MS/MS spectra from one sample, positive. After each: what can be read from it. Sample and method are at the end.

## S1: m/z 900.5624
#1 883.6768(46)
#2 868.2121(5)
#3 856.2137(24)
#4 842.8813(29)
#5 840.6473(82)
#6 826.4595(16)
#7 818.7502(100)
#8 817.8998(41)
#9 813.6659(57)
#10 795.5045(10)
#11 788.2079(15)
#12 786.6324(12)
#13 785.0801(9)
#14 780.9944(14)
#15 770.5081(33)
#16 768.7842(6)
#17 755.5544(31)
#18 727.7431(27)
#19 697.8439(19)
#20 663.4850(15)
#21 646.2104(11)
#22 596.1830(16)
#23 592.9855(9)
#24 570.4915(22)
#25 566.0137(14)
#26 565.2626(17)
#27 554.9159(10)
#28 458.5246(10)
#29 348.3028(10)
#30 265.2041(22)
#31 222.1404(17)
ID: Ion formula probably C47H83NO13P+. This scan alone may not settle the call. Some main peaks are unassigned, so the spectrum may be mixed. Observed at 880 s.

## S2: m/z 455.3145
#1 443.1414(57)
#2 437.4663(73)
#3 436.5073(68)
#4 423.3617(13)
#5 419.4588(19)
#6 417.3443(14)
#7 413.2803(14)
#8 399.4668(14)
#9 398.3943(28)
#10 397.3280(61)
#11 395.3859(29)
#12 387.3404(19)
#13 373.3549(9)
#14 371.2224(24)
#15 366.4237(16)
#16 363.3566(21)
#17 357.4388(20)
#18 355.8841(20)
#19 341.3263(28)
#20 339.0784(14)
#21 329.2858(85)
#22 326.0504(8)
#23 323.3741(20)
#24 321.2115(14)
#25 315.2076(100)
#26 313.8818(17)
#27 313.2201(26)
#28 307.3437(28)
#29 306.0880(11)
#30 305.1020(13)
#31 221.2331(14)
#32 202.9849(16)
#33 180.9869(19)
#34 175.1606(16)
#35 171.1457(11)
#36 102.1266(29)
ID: Ion formula probably C27H44NaO4+. Another ion of the same compound would help confirm this. Some main peaks are unassigned, so the spectrum may be mixed. Observed at 883 s.

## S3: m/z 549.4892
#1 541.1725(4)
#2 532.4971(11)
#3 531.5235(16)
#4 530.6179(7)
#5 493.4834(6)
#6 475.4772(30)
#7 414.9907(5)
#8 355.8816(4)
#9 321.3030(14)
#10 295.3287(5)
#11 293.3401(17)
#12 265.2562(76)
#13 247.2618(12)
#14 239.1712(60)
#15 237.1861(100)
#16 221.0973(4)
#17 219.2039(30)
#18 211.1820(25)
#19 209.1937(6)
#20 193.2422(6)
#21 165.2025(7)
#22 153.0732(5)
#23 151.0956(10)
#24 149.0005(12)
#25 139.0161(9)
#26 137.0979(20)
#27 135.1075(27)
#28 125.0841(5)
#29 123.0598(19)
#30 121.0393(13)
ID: Ion formula probably C35H65O4+. Some main peaks are unassigned, so the spectrum may be mixed. Observed at 885 s.

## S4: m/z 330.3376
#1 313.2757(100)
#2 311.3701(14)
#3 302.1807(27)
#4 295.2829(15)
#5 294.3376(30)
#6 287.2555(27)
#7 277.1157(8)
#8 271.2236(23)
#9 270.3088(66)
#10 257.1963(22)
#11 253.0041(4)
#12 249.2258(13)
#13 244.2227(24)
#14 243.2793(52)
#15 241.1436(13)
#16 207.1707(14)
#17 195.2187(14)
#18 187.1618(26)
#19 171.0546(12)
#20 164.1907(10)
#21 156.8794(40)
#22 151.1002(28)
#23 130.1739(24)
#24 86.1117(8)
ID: Ion formula probably C20H44NO2+. Some main peaks are unassigned, so the spectrum may be mixed. Observed at 887 s.

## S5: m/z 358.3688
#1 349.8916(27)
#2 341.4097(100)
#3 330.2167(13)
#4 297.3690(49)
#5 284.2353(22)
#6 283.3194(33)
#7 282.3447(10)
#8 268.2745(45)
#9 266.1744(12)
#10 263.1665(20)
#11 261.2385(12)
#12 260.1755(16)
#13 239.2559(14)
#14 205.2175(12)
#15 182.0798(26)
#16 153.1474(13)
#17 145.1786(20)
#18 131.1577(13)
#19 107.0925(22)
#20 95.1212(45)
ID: Ion formula probably C22H48NO2+. Observed at 887 s.

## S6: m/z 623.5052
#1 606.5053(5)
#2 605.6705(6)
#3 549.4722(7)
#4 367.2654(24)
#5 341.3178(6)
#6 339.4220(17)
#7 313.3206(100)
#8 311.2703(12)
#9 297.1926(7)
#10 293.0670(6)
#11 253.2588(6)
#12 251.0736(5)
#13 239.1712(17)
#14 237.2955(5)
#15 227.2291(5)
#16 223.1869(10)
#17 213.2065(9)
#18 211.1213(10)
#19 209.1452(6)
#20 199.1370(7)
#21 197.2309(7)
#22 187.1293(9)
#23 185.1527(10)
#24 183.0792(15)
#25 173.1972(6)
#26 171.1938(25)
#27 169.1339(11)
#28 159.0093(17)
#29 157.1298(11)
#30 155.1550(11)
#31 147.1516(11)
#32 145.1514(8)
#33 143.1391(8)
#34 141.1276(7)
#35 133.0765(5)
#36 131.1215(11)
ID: The ion is C41H67O4+. This scan alone may not settle the call. Some main peaks are unassigned, so the spectrum may be mixed. Observed at 888 s.

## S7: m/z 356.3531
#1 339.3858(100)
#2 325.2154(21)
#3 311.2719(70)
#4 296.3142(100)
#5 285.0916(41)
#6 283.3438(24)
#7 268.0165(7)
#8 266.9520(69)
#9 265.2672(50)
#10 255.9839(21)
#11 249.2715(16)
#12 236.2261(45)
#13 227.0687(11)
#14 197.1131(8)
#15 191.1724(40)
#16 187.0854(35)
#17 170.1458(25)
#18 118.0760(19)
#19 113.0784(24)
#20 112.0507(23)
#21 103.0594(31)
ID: The ion is C22H46NO2+. Some main peaks are unassigned, so the spectrum may be mixed. Observed at 889 s.

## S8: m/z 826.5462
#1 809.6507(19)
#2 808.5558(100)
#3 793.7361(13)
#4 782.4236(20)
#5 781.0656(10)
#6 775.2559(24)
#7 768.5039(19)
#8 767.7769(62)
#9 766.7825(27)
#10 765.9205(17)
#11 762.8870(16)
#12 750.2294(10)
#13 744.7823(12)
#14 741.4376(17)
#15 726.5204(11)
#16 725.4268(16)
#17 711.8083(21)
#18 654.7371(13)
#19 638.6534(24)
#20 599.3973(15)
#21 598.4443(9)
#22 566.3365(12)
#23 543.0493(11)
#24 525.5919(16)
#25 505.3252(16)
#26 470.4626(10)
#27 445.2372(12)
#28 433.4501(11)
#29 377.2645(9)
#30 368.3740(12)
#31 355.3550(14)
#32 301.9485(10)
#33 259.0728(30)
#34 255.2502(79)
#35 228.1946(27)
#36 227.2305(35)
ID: Ion formula probably C41H81NO13P+. Another ion of the same compound would help confirm this. Some main peaks are unassigned, so the spectrum may be mixed. Observed at 894 s.

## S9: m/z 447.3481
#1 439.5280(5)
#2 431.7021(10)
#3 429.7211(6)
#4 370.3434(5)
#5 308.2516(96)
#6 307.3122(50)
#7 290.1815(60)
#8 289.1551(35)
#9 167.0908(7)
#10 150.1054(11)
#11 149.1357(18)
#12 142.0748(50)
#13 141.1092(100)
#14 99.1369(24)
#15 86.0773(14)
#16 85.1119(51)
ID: Ion formula probably C28H47O4+. This scan alone may not settle the call. Some main peaks are unassigned, so the spectrum may be mixed. Observed at 900 s.

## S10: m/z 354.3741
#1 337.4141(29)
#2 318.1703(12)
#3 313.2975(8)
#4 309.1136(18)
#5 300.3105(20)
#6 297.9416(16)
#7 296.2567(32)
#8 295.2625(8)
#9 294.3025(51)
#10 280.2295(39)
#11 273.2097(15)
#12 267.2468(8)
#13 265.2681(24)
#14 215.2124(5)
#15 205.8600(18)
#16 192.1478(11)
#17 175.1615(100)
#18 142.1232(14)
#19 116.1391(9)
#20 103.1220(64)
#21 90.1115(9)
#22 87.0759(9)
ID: Ion formula probably C23H48NO+. This scan alone may not settle the call. Some main peaks are unassigned, so the spectrum may be mixed. Observed at 901 s.

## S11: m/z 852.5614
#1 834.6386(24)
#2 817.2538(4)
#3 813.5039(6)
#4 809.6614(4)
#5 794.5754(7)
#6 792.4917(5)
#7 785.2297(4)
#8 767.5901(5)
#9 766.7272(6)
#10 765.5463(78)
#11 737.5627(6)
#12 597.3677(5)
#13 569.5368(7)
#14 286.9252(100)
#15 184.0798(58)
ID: Ion formula probably C48H79NNaO10+. Another ion of the same compound would help confirm this. Observed at 903 s.

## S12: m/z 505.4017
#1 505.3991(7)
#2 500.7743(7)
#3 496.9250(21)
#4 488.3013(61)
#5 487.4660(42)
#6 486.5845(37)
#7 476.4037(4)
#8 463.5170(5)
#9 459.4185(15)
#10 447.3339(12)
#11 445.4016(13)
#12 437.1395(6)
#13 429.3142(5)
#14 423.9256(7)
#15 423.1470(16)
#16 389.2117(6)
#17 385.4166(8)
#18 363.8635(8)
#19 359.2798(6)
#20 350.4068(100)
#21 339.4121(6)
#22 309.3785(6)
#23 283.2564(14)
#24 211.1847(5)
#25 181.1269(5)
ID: Ion formula probably C30H53N2O4+. This scan alone may not settle the call. Some main peaks are unassigned, so the spectrum may be mixed. Observed at 905 s.

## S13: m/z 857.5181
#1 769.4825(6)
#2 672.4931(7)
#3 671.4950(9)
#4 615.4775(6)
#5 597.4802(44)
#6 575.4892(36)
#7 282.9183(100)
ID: Ion formula probably C43H79NaO13P+. This scan alone may not settle the call. Some main peaks are unassigned, so the spectrum may be mixed. Observed at 906 s.

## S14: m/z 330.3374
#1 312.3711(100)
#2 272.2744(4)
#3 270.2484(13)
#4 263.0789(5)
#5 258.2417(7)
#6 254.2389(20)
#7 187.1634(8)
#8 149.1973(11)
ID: Ion formula probably C20H44NO2+. Some main peaks are unassigned, so the spectrum may be mixed. Observed at 907 s.

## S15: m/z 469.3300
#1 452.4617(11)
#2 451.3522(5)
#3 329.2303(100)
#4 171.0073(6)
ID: Ion formula probably C28H46NaO4+. This scan alone may not settle the call. Some main peaks are unassigned, so the spectrum may be mixed. Observed at 910 s.

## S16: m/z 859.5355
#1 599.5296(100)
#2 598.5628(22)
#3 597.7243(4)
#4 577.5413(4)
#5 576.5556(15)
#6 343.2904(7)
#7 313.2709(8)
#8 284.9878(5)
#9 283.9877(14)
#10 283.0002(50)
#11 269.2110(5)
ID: Ion formula probably C45H80O13P+. This scan alone may not settle the call. Observed at 911 s.

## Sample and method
Source: Homo sapiens
Acquired on: LTQ Orbitrap Velos
Treatment: viral protein orf6 plasmid
Strain: HEK293T
Time: 48 h
Material: cells
Study: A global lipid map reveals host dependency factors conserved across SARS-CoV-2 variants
